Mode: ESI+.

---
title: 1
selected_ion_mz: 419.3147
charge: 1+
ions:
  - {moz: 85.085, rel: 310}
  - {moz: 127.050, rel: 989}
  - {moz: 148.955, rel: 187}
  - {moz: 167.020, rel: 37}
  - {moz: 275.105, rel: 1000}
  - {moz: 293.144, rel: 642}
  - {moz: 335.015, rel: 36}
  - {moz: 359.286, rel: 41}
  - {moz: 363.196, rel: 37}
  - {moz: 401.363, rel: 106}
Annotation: The ion is C26H43O4+. A better scan would help confirm this. Much of the strong signal is not assigned to this ion. Eluted at 13.4 min.

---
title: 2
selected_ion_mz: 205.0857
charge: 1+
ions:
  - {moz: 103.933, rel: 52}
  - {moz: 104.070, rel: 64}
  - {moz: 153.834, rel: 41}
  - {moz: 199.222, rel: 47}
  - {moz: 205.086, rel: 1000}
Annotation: Tentative composition C12H13O3+. A better scan would help confirm this. Eluted at 13.4 min.

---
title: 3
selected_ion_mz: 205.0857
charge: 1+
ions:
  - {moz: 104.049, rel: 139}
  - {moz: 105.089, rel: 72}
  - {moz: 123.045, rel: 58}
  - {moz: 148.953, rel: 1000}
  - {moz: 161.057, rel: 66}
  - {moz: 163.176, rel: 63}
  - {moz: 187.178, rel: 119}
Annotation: Tentative composition C12H13O3+. A better scan would help confirm this. Much of the strong signal is not assigned to this ion. Eluted at 13.4 min.

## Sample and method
Organism: Homo sapiens
Mass spectrometer: LTQ Velos ETD
This injection: method: LC-MS/MS lipidomics, positive mode; material: blood plasma; clinical group: undiagnosed disease network participant (proband or relative)
Dataset: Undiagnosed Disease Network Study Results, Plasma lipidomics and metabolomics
